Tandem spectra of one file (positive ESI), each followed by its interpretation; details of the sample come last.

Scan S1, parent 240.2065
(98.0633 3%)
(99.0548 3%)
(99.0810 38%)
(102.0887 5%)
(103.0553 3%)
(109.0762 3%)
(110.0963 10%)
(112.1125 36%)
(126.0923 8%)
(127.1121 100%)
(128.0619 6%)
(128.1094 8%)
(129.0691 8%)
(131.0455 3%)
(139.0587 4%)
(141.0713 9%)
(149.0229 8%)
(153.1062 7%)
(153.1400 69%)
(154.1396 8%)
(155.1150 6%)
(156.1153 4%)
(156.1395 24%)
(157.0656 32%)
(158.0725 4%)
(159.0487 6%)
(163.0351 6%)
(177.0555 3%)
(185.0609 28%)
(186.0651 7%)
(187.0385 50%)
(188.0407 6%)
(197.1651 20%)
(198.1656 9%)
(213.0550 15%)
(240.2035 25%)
Low-mass fragments fit 126.0923 C7H12NO+, 112.1125 C7H14N+, 110.0963 C7H12N+. No formula scored well. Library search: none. Retention time: 2.7 min.

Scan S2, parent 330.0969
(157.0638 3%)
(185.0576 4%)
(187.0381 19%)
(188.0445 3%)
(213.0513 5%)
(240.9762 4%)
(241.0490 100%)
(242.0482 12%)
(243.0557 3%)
No formula scored well. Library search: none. Retention time: 2.9 min.

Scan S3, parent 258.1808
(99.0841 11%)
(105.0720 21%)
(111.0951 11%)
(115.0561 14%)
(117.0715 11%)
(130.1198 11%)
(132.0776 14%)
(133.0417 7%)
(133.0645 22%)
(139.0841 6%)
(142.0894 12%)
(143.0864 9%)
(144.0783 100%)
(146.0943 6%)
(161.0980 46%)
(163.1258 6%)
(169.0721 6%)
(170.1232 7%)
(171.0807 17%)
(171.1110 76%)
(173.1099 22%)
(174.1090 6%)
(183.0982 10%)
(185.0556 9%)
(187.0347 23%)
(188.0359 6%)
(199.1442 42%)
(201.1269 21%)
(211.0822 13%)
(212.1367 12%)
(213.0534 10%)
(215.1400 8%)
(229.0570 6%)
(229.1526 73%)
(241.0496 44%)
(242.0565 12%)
Tentative formulas, best first: C12H24N3O3+ (45% of fragment height). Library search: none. Retention time: 3.0 min.

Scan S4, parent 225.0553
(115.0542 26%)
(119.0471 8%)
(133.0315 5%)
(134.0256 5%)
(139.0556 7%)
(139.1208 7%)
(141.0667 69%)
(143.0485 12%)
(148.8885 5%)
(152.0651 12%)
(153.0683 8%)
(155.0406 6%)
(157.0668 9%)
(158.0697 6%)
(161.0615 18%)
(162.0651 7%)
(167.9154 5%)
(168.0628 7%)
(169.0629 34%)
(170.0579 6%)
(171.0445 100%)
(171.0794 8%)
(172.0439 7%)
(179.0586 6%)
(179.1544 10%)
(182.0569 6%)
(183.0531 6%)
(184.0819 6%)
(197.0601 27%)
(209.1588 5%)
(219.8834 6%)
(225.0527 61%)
Precursor loses CO to 197.0601. Low-mass fragments fit 115.0542 C9H7+. No formula scored well. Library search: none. Retention time: 3.1 min.

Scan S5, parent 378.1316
(121.0655 29%) [C8H9O+]
(122.0675 3%)
(173.0627 3%)
(187.0392 10%) [C11H7O3+ loss of C11H13NO2]
(213.0560 4%)
(241.0490 100%) [C14H9O4+ loss of C8H11NO]
(242.0534 15%)
Tentative composition C22H20NO5+. Retention time: 3.3 min.

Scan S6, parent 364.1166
(97.0666 5%)
(107.0508 6%)
(114.0855 4%)
(124.0870 5%) [C6H10N3+]
(160.0735 4%) [C8H11NNaO+]
(161.0912 6%)
(162.0545 6%)
(183.0920 5%)
(186.0652 5%)
(187.0342 7%)
(210.0855 6%)
(213.1074 5%)
(228.0968 7%)
(241.0495 100%) [C12H11ClN2Na+ loss of C7H9NO]
(241.0971 24%)
(242.0478 8%) [C13H9ClN3+ loss of C6H11NaO]
(242.0894 5%)
(242.1120 7%)
(255.1115 20%)
(256.0994 7%)
(257.1318 4%)
(258.0751 5%) [C12H14ClN3Na+ loss of C7H6O]
(258.1080 6%)
(259.1034 6%)
(273.1242 4%) [C18H18NaO+ loss of CH2ClN3]
(274.1084 4%)
(278.0823 5%)
(282.0741 8%) [C14H14ClN3Na+ loss of C5H6O]
(283.1091 12%)
(284.0957 8%) [C16H15ClN3+ loss of C3H5NaO]
(293.9952 4%)
(294.0523 7%)
(294.0765 19%)
(296.0927 6%)
(301.1166 9%)
(302.1395 16%)
Tentatively Saripidem, CCCC(=O)N(C)Cc1c(-c2ccc(Cl)cc2)nc2ccccn12 (C19H20ClN3O, [M+Na]+). Likely class: Azoles. Retention time: 3.5 min.
Ranked candidates for C19H20ClN3O [M+Na]+: Saripidem, CCCC(=O)N(C)Cc1c(-c2ccc(Cl)cc2)nc2ccccn12 58%; none of these 42%

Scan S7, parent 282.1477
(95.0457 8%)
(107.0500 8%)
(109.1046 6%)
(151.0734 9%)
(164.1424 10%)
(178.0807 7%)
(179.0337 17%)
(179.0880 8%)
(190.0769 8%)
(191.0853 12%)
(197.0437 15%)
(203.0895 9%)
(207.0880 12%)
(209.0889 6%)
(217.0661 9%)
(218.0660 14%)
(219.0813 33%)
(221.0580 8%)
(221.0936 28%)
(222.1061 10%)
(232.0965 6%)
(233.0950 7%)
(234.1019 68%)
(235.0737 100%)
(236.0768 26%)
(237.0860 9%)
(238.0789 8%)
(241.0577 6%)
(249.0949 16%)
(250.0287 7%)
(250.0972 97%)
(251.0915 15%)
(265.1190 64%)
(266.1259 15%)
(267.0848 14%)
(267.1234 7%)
Precursor loses C3H9NO2 to 191.0853. Tentative formulas, best first: C18H20NO2+ (40% of fragment height). If right, neutral C18H19NO2, [M+H]+. Under C18H20NO2+: fragments: 233.0950 C17H13O+, 221.0936 C16H13O+, 219.0813 C16H11O+, 191.0853 C15H11+, 107.0500 C7H7O+. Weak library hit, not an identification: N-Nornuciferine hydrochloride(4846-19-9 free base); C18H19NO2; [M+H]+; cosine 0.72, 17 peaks. Retention time: 3.6 min.

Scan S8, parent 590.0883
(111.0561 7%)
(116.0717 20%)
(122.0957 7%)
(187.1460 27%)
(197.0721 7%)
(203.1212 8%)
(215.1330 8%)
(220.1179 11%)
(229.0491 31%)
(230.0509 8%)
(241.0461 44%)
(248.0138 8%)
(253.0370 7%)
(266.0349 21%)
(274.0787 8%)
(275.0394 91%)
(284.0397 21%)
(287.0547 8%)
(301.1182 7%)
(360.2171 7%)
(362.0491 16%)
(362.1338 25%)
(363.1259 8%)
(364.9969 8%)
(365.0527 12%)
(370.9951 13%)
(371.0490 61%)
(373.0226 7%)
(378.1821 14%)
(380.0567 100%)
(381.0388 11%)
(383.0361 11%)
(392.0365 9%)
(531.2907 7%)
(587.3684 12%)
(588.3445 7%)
Low-mass fragments fit 116.0717 C5H10NO2+, 111.0561 C5H7N2O+. No formula scored well. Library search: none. Retention time: 3.8 min.

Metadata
Source given for the study: animalia
Instrument: maXis
Preparation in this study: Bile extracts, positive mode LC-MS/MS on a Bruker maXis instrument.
Material: bile
Method: positive mode LC-MS/MS, maXis
Project: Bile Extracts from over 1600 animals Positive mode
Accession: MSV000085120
